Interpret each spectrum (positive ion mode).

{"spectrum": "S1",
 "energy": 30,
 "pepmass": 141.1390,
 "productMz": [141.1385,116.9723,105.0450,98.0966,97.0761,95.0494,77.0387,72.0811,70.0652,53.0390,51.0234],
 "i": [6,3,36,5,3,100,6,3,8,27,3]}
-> C8H17N2+; most likely C8H16N2 as [M+H]+. No structure assigned. Some main peaks are unassigned, so the spectrum may be mixed. The spectrum may be mixed. Retention 586 s.

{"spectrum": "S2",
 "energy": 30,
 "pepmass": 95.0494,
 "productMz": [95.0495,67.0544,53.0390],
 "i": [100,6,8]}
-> C6H7O+; most likely C6H6O as [M+H]+. No structure assigned. Confidence 0.86. Retention 588 s.
Chance of each structure for C6H6O [M+H]+: Phenol, Oc1ccccc1 (0.41); bicyclo[2.2.0]hex-5-en-2-one, O=C1CC2C=CC12 (0.04); none of these (0.55)
Assigned peaks: 53.0390 C4H5+ loss of C2H2O; 67.0544 C5H7+ loss of CO; 95.0495 C6H7O+ precursor

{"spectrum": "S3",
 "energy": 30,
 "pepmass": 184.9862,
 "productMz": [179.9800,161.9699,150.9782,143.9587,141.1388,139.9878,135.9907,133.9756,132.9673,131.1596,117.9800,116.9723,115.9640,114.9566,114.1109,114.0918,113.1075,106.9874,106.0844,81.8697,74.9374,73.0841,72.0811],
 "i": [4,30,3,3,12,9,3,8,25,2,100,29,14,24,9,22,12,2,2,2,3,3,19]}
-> Likely inorganic or metal-containing ion. Confidence 0.80. Retention 586 s.

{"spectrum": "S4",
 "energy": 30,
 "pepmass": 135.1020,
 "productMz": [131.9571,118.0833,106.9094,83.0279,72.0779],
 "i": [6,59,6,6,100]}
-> C6H15O3+; most likely C6H14O3 as [M+H]+. No structure assigned. Some main peaks are unassigned, so the spectrum may be mixed. The spectrum may be mixed. Retention 587 s.

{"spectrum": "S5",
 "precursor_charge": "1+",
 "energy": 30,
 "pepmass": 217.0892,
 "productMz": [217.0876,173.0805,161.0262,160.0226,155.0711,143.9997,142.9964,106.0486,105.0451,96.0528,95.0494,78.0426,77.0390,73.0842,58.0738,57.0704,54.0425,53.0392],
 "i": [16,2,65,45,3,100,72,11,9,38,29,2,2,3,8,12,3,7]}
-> Probably not a sample metabolite as such: magnesium adduct ion, MgC4H16N3O4Na+. Confidence 0.55. Retention 593 s.

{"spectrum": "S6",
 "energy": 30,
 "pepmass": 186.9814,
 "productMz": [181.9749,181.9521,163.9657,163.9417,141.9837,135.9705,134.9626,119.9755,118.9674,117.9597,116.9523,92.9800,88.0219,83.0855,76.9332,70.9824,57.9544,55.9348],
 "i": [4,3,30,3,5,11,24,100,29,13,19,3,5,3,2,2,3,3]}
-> Likely inorganic or metal-containing ion. Confidence 0.80. Retention 593 s.

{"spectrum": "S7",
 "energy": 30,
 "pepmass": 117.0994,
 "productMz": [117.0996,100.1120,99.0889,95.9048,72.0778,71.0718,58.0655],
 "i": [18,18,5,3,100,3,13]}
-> Neutral losses: CH3NO to 72.0778. Formula: undetermined. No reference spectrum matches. The spectrum may be mixed. Retention 586 s.

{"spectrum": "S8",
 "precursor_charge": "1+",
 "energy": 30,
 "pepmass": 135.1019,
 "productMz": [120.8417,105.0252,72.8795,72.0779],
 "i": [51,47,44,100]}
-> C6H15O3+; most likely C6H14O3 as [M+H]+. No structure assigned. Some main peaks are unassigned, so the spectrum may be mixed. Retention 591 s.

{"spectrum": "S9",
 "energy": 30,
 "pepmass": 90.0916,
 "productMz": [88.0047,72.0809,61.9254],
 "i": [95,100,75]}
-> C4H12NO+; most likely C4H11NO as [M+H]+. No structure assigned. Retention 590 s.

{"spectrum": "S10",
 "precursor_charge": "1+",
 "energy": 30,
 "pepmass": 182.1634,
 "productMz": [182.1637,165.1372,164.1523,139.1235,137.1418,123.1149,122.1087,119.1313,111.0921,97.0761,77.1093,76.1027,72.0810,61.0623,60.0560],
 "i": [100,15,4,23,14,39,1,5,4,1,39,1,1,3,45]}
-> Neutral losses: NH3 to 165.1372, CH3NO to 137.1418. Formula: undetermined. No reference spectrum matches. Retention 587 s.

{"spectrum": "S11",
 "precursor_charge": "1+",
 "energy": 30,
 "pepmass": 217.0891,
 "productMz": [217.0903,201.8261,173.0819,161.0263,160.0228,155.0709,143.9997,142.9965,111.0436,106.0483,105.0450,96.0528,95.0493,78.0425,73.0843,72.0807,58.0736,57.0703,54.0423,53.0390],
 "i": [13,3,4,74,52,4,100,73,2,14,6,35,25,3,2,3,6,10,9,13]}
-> Probably not a sample metabolite as such: magnesium adduct ion, MgC4H16N3O4Na+. Confidence 0.55. Retention 590 s.

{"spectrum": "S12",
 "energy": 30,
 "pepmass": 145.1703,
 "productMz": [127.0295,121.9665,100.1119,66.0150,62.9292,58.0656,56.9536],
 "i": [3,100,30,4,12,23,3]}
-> C8H21N2+; most likely C8H20N2 as [M+H]+. No structure assigned. Some main peaks are unassigned, so the spectrum may be mixed. The spectrum may be mixed. Retention 587 s.

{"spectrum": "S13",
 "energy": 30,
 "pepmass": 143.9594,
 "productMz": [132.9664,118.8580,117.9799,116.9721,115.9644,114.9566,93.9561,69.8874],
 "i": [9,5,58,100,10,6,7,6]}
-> Likely inorganic or metal-containing ion. Confidence 0.80. Retention 594 s.

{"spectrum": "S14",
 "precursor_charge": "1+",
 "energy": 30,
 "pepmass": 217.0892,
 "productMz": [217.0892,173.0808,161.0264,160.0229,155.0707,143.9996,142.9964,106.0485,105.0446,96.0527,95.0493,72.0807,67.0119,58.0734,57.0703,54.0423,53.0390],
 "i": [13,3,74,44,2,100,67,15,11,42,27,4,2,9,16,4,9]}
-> Probably not a sample metabolite as such: magnesium adduct ion, MgC4H16N3O4Na+. Confidence 0.55. Retention 586 s.

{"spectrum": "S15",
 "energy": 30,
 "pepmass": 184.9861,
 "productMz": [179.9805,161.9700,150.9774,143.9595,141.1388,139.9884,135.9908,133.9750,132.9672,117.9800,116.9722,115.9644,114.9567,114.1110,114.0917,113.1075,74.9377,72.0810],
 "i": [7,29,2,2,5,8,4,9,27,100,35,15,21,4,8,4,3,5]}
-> Likely inorganic or metal-containing ion. Confidence 0.80. Retention 593 s.

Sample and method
Species: Homo sapiens
Acquired on: Thermo Q Exactive Plus Orbitrap
Material: jejunum lumen supernatant
Method: HILIC, positive mode
Time: time point 20
Sample: factor: Time point 20
Dataset: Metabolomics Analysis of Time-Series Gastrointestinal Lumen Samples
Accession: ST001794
